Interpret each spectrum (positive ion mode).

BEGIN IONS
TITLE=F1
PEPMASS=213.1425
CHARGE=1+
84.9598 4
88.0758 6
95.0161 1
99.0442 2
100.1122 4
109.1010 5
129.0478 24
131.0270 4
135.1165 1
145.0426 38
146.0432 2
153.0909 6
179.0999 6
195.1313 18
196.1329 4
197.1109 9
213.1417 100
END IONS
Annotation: Mass differences fit H2O to 195.1313. Fragments with one fitting formula: 109.1010 C8H13+, 100.1122 C6H14N+. RT 5.8 min.

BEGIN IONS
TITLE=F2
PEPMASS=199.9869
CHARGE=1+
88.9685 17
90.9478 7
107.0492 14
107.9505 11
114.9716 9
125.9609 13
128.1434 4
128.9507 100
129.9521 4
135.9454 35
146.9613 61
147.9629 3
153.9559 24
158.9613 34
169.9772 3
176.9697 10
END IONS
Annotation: Reads as inorganic or metal-containing ion. RT 5.5 min.

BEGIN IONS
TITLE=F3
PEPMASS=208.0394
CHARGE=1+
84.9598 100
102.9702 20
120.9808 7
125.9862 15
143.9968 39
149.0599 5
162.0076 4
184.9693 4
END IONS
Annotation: Probably not a sample metabolite as such: calcium adduct ion, CaC7H10N3O2+. RT 5.7 min.

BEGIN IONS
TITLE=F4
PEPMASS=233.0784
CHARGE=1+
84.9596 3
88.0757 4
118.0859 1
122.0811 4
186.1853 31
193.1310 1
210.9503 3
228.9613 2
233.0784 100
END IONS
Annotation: Best ion formula, uncertain: C11H14NaO4+. A better scan would help confirm this. RT 5.8 min.

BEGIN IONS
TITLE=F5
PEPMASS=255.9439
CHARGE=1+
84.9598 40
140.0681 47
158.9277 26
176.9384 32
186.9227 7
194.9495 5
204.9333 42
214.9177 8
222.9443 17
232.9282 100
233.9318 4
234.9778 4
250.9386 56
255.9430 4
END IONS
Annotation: Reads as inorganic or metal-containing ion. RT 5.4 min.

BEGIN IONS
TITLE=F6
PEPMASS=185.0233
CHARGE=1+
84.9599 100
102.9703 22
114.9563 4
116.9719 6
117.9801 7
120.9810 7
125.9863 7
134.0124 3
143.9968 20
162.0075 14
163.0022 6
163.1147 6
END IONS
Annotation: Probably not a sample metabolite as such: calcium adduct ion, CaC5H9N2O3+. RT 5.5 min.

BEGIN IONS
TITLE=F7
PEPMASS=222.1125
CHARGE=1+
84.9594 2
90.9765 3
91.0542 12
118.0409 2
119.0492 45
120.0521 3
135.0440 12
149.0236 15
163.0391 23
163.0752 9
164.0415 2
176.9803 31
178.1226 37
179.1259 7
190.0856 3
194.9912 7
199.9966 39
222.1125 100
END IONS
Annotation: Best ion formula, uncertain: C12H16NO3+. RT 5.7 min.
Peak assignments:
- 222.1125 C12H16NO3+ (precursor)
- 190.0856 C11H12NO2+ (loss of CH4O)
- 178.1226 C11H16NO+ (loss of CO2)
- 163.0752 C10H11O2+ (loss of C2H5NO)
- 163.0391 C9H7O3+ (loss of C3H9N)
- 149.0236 C8H5O3+ (loss of C4H11N)
- 135.0440 C8H7O2+ (loss of C4H9NO)
- 119.0492 C8H7O+
- 91.0542 C7H7+

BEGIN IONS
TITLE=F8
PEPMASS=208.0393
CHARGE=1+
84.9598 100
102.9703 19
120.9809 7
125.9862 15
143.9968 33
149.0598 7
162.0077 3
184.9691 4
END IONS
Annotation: Probably not a sample metabolite as such: calcium adduct ion, CaC7H10N3O2+. RT 5.5 min.

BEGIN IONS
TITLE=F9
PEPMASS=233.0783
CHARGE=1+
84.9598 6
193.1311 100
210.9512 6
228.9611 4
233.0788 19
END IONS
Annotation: The ion is C11H14NaO4+. A better scan would help confirm this. Some main peaks are unassigned, so the spectrum may be mixed. RT 5.6 min.

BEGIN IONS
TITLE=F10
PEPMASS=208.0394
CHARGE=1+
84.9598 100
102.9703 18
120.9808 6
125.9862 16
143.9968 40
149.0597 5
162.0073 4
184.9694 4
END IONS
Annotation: Probably not a sample metabolite as such: calcium adduct ion, CaC7H10N3O2+. RT 5.8 min.

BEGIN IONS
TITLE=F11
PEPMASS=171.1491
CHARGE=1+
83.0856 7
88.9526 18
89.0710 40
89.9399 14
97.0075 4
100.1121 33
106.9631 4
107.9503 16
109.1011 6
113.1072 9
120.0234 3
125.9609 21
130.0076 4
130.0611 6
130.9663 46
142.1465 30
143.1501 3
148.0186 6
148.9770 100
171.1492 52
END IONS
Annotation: Likely formula C9H18N2O ([M+H]+, ion C9H19N2O+). Some main peaks are unassigned, so the spectrum may be mixed. RT 5.8 min.

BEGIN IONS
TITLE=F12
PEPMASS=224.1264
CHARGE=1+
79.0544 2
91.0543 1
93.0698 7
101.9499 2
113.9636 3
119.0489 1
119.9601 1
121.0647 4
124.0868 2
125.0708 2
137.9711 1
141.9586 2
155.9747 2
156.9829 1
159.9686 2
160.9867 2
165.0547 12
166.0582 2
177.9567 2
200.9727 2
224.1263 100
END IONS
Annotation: Fragments with one fitting formula: 93.0698 C7H9+, 91.0543 C7H7+, 79.0544 C6H7+. RT 5.6 min.

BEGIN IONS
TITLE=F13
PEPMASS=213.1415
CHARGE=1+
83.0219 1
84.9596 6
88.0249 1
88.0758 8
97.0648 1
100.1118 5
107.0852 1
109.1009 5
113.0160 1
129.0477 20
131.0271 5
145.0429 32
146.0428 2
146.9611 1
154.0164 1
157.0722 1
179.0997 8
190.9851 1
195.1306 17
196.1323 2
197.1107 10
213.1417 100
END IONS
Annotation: Mass differences fit H2O to 195.1306. Fragments with one fitting formula: 109.1009 C8H13+, 100.1118 C6H14N+. RT 5.7 min.

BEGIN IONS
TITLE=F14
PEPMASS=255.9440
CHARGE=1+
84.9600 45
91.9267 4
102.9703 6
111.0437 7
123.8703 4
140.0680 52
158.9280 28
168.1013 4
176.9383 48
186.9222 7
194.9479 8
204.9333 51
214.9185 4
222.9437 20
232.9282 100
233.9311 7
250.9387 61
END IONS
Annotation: Reads as inorganic or metal-containing ion. RT 5.7 min.

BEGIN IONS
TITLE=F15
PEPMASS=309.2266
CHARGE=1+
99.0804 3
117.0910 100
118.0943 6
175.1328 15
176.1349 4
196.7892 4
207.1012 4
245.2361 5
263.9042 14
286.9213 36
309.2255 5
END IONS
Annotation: Likely formula C15H32O6 ([M+H]+, ion C15H33O6+). A better scan would help confirm this. RT 5.5 min.
Possible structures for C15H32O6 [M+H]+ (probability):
- OCCCOCCCOCCCOCCCOCCCO, p=0.09
- PPG (5), CC(O)COC(C)COC(C)COC(C)COC(C)CO, p=0.04
- not listed, p=0.87
Peak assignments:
- 309.2255 C15H33O6+ (precursor)
- 175.1328 C9H19O3+
- 117.0910 C6H13O2+

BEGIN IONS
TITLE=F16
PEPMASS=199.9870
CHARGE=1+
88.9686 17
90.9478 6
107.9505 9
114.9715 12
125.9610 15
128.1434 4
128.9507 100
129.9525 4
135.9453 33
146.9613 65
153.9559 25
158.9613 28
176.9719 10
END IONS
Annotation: Reads as inorganic or metal-containing ion. RT 5.8 min.

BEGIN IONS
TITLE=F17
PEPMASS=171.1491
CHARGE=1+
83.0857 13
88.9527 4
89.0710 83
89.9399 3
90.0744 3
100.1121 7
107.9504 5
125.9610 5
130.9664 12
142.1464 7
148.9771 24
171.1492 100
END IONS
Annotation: Likely formula C9H18N2O ([M+H]+, ion C9H19N2O+). RT 5.5 min.
Possible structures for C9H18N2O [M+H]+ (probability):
- 1-Cyclohexyl-3-ethylurea, CCNC(=O)NC1CCCCC1, p=0.13
- not listed, p=0.87
Peak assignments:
- 171.1492 C9H19N2O+ (precursor)
- 100.1121 C6H14N+ (loss of C3H5NO)
- 89.0710 C3H9N2O+ (loss of C6H10)
- 83.0857 C6H11+ (loss of C3H8N2O)

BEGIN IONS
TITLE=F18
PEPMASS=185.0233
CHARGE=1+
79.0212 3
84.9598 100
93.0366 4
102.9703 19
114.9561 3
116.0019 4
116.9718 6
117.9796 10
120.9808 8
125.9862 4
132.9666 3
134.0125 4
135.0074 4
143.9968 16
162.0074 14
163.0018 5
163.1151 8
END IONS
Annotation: Probably not a sample metabolite as such: calcium adduct ion, CaC5H9N2O3+. RT 5.7 min.

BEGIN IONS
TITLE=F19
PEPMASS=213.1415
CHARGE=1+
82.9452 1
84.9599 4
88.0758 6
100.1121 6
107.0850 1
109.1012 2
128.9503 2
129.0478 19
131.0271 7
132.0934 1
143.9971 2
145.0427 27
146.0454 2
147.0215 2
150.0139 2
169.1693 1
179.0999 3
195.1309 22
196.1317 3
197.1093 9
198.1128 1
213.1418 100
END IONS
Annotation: Mass differences fit H2O to 195.1309. Fragments with one fitting formula: 109.1012 C8H13+, 100.1121 C6H14N+. RT 5.6 min.

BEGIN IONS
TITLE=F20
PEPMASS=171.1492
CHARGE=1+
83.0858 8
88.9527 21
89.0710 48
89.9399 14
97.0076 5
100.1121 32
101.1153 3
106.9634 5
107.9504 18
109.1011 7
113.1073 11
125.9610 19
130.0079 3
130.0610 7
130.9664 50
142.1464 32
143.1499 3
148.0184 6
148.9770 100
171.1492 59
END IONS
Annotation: Likely formula C9H18N2O ([M+H]+, ion C9H19N2O+). Some main peaks are unassigned, so the spectrum may be mixed. RT 5.7 min.

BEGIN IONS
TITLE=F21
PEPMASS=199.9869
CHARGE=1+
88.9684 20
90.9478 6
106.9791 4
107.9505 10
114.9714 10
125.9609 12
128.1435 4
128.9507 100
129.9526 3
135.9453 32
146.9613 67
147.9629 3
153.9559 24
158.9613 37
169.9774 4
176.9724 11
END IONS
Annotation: Reads as inorganic or metal-containing ion. RT 5.7 min.

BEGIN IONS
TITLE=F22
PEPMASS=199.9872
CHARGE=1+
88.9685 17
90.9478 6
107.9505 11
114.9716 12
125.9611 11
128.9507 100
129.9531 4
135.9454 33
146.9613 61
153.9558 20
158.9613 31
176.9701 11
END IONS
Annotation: Reads as inorganic or metal-containing ion. RT 5.6 min.

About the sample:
Mass spectrometer: Q Exactive
Method: positive mode
Run type: blank
Dataset: Marine DOM Hawaii K-Bay Survey
Accession: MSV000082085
